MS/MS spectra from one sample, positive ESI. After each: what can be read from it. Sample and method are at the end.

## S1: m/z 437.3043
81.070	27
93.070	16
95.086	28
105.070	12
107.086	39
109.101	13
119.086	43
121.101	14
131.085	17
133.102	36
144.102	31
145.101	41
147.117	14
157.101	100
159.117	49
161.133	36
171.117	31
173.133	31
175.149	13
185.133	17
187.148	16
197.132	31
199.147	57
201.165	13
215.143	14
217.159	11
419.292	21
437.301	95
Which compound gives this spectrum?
By mass alone: 159.117 C12H15+, 157.101 C12H13+, 145.101 C11H13+, 119.086 C9H11+, 107.086 C8H11+. Retention 4.8 min.

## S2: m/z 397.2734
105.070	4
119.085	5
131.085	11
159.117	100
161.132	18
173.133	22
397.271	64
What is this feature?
Assigned ions: 173.133 C13H17+, 161.132 C12H17+, 159.117 C12H15+, 131.085 C10H11+, 119.085 C9H11+, 105.070 C8H9+. Tentative composition C26H37O3+. Confidence 0.58. Retention 4.8 min.

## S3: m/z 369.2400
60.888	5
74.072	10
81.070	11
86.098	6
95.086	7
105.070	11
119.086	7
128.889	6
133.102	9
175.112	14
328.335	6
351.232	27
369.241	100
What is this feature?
By mass alone: 133.102 C10H13+, 105.070 C8H9+, 95.086 C7H11+, 81.070 C6H9+, 74.072 C2H8N3+. Retention 4.8 min.

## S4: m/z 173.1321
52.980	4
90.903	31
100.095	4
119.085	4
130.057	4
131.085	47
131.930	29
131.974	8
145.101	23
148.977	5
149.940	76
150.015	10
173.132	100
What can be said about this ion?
Neutral losses: C2H4 to 145.101, C3H6 to 131.085. Composition C13H17+; not identified further. This scan alone may not settle the call. Retention 4.9 min.

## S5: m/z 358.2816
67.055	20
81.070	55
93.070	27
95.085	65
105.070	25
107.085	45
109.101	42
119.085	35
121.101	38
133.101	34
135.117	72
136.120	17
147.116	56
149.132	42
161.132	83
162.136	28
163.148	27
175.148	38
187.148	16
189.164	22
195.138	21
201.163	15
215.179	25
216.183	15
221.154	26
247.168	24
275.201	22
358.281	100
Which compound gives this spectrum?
[M+H-2H2O]+ of C24H40O4; a weak lead is ChenoDeoxyCholic acid, CC(CCC(=O)O)C1CCC2C3C(O)CC4CC(O)CCC4(C)C3CCC12C or something close to it. What was isolated is the M+1 isotope of that ion. Confidence 0.58. Retention 5.0 min.

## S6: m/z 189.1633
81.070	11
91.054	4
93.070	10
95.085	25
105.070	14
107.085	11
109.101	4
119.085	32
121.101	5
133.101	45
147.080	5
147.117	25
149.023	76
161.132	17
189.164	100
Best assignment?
Neutral losses: C2H4 to 161.132, C3H6 to 147.117, C4H8 to 133.101. Assigned ions: 147.117 C11H15+, 133.101 C10H13+, 119.085 C9H11+, 95.085 C7H11+. Composition C14H21+; not identified further. Confidence 1.00. Retention 5.0 min.
Chance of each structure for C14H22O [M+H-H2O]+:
- C=C(C)C1CCC2(C)CCC(O)C=C2C1 (0.09)
- CC1(O)CCC2C=CCC3C(C21)C3(C)C (in silico) (0.03)
- CC1=CC2(C=CC(C)O2)C(C(C)C)CC1 (0.03)
- something else (0.85)

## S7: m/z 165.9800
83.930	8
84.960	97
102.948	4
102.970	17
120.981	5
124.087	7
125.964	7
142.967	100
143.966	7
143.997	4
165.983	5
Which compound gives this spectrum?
Likely inorganic or metal-containing ion. Confidence 0.80. Retention 5.0 min.

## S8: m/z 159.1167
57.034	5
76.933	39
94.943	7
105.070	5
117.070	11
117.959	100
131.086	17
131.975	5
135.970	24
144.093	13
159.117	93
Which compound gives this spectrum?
Neutral losses: C2H4 to 131.086, C3H6 to 117.070. Composition C12H15+; not identified further. This scan alone may not settle the call. Retention 5.0 min.

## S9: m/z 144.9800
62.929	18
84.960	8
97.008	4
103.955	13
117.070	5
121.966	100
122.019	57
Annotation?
Likely inorganic or metal-containing ion. Confidence 0.80. Retention 5.1 min.

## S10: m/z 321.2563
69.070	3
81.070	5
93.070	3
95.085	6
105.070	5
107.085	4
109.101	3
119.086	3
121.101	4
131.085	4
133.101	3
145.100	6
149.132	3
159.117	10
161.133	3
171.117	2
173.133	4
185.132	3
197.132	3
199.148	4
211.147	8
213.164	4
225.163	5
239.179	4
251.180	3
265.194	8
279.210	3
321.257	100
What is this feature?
Neutral losses: C3H6 to 279.210, C4H8 to 265.194. Tentative composition C24H33+. This scan alone may not settle the call. Confidence 0.85. Retention 5.1 min.
Chance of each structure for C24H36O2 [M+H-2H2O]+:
- CC12CCC(O)CC1=CC(O)C1C2CCC2(C)C(C3=CCCC3)CCC12 (0.26)
- CC#CC(C)(O)C1CCC2C3CC=C4CC(O)CCC4(C)C3CCC21C (0.05)
- CC12CCC(C3=CCCC3)CC1=CC(O)C1C2CCC2(C)C(O)CCC12 (0.05)
- C=CCC1(O)CC2C3CC=C4CC(O)CCC4(C)C3CCC2(C)C1=CC (0.03)
- something else (0.61)

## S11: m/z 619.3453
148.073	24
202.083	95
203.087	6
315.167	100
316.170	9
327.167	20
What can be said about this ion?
Fragments: 202.083 C10H13NNaO2+, 148.073 C7H11NNaO+. [M+Na]+ of C33H48N4O6, probably Stercobilinogen, CCC1C(=O)NC(Cc2[nH]c(Cc3[nH]c(CC4NC(=O)C(C)C4CC)c(C)c3CCC(=O)O)c(CCC(=O)O)c2C)C1C. Confidence 0.77. Retention 5.2 min.
Chance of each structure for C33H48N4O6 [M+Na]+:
- Stercobilinogen, CCC1C(=O)NC(Cc2[nH]c(Cc3[nH]c(CC4NC(=O)C(C)C4CC)c(C)c3CCC(=O)O)c(CCC(=O)O)c2C)C1C (0.77)
- something else (0.23)

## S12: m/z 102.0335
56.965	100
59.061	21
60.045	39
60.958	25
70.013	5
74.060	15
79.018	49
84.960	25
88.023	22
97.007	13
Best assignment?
No annotation. Retention 5.2 min.

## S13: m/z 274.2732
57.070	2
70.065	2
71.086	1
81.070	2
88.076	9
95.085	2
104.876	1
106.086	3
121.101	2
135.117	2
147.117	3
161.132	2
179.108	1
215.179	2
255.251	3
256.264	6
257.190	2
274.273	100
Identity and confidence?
Neutral losses: H2O to 256.264. Fragments: 256.264 C16H34NO+, 106.086 C4H12NO2+, 88.076 C4H10NO+, 70.065 C4H8N+. [M+H]+ of C16H35NO2; a weak lead is Lauryldiethanolamine, CCCCCCCCCCCCN(CCO)CCO or something close to it. Confidence 0.55. Retention 5.2 min.
Chance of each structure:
- Palmitic acid, CCCCCCCCCCCCCCCC(=O)O as [M+NH4]+ (0.30)
- Lauryldiethanolamine, CCCCCCCCCCCCN(CCO)CCO as [M+H]+ (0.26)
- something else (0.44)

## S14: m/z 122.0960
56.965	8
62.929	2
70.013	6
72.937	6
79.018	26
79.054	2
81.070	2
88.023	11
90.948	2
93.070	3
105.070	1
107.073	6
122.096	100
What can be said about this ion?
Peaks explained: 93.070 C7H9+, 79.054 C6H7+. C8H12N+; most likely C8H11N as [M+H]+. No structure assigned. Retention 5.2 min.

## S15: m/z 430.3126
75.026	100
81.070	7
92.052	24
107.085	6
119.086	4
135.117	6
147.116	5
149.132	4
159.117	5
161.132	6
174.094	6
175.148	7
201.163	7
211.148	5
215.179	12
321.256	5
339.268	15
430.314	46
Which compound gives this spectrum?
Tentative composition C27H44NOS+. May be an in-source fragment. Confidence 0.67. Retention 5.3 min.

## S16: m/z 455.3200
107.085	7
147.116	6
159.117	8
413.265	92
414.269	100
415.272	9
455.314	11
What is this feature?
By mass alone: 159.117 C12H15+, 147.116 C11H15+, 107.085 C8H11+. Retention 5.4 min.

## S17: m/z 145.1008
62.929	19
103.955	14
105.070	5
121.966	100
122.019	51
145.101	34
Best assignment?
Tentative composition C11H13+. May be an in-source fragment. Some main peaks are unassigned, so the spectrum may be mixed. Retention 5.4 min.

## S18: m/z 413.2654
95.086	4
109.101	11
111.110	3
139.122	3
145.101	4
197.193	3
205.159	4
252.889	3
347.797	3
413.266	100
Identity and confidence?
Main product ions: 205.159 C14H21O+, 109.101 C8H13+. Tentative composition C24H38NaO4+. Confidence 0.71. Retention 5.8 min.

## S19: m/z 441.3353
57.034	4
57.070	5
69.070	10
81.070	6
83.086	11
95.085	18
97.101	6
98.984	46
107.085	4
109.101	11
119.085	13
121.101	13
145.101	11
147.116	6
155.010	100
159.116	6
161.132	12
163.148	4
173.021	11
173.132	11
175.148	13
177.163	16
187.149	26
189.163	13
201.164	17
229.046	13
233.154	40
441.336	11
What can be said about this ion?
Composition C29H45O3+; not identified further. This scan alone may not settle the call. Confidence 0.98. Retention 5.9 min.
Chance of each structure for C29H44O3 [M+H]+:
- Akebonic Acid, C=C1CCC2(C(=O)O)CCC3(C)C(=CCC4C5(C)CCC(O)C(C)(C)C5CCC43C)C2C1 (0.11)
- something else (0.89)

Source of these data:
Organism or sample type: Rattus norvegicus
Acquired on: Q Exactive
Sample: extract: 50% MeOH; method: C18 reverse phase, positive mode, Q Exactive; setting: site MI; material: cecum
Title: CMI - SEED - Cecum Metabolomics
Keywords: rat, cecum, SEED, CMI
